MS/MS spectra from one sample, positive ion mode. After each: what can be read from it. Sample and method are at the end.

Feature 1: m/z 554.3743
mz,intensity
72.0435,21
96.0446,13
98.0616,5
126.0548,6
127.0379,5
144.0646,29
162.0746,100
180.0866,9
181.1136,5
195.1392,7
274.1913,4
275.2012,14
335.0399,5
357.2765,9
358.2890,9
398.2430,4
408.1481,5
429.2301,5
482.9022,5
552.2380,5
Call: Ion C30H52NO8+, likely [M+H]+ of C30H51NO8; structure open. Likely class: Steroids and steroid derivatives. It comes off at 4.3 min.

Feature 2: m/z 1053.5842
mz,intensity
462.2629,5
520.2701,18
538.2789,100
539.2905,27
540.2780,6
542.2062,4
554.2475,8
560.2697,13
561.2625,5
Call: Ion formula C52H90N2NaO14S2+; adduct and structure open. Another ion of the same compound would help confirm this. Some main peaks are unassigned, so the spectrum may be mixed. It comes off at 4.5 min.

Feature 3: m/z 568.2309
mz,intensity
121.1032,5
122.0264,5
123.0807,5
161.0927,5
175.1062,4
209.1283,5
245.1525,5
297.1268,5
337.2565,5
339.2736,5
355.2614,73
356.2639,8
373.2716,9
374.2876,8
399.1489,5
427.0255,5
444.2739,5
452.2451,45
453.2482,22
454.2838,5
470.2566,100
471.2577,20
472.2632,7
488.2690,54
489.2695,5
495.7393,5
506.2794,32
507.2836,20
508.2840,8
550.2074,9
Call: Neutral losses: SO3 to 488.2690. By mass alone: 123.0807 C8H11O+. It comes off at 4.7 min.

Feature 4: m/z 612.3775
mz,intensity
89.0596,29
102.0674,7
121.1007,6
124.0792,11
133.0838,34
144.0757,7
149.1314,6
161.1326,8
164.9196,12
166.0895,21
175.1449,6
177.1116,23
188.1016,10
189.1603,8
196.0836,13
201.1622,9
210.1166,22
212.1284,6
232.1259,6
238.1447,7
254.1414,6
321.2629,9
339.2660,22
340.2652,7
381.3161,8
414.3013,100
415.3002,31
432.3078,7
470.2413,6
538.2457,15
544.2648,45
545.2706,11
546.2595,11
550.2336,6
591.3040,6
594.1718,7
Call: Ion formula C32H54NO10+; adduct and structure open. Some main peaks are unassigned, so the spectrum may be mixed. It comes off at 4.8 min.

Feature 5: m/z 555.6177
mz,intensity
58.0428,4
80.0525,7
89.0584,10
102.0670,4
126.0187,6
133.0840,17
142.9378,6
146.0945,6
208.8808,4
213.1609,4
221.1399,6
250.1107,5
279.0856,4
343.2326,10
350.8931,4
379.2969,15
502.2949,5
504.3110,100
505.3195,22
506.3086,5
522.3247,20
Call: By mass alone: 126.0187 C5H4NO3+, 89.0584 C4H9O2+. It comes off at 5.0 min.

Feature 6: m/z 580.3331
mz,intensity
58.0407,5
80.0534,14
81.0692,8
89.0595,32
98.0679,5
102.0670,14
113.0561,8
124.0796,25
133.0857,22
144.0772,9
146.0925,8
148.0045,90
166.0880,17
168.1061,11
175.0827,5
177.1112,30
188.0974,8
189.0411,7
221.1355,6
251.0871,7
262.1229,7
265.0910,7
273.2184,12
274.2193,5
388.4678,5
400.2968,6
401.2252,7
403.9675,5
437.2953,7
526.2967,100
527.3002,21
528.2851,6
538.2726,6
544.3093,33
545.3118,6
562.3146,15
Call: Neutral losses: H2O to 562.3146. Ion C29H51NNaO7S+, likely [M+Na]+ of C29H51NO7S; structure open. Likely class: Steroids and steroid derivatives. It comes off at 5.0 min.
Chance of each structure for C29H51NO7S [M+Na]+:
CC(CCCC(C)C1CCC2C3C(O)CC4CC(O)CCC4(C)C3CC(O)C12C)C(=O)NCCS(=O)(=O)O (15%)
CC(CCCC(C)C1CCC2C3C(O)CC4CC(O)CC(O)C4(C)C3CCC12C)C(=O)NCCS(=O)(=O)O (5%)
none of these (80%)

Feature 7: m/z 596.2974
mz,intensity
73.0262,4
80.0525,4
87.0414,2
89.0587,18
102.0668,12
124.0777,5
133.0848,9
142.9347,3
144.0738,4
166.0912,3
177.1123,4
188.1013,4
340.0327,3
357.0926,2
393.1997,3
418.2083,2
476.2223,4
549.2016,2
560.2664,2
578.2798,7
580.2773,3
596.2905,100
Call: Neutral losses: H2O to 578.2798, 2 H2O to 560.2664. By mass alone: 89.0587 C4H9O2+. It comes off at 5.1 min.

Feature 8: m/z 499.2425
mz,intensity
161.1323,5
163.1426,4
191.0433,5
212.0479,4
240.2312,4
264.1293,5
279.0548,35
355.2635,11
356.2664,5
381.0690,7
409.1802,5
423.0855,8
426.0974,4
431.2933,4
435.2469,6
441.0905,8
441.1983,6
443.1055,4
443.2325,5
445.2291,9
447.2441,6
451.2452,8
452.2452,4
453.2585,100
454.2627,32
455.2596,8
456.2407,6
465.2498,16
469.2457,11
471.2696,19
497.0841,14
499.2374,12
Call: Neutral losses: H2S to 465.2498. By mass alone: 161.1323 C12H17+. It comes off at 5.2 min.

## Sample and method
Organism: Homo sapiens
Mass spectrometer: maXis
Preparation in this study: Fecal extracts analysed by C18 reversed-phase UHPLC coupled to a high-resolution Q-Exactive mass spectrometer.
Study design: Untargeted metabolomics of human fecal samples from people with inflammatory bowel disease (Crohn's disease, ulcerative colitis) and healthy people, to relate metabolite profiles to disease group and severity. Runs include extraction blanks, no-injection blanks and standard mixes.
Material: feces
Clinical group: inflammatory bowel disease
Dataset: IBD Severity Part 2 Human Samples
Keywords: Human, IBD, Fecal, Serum
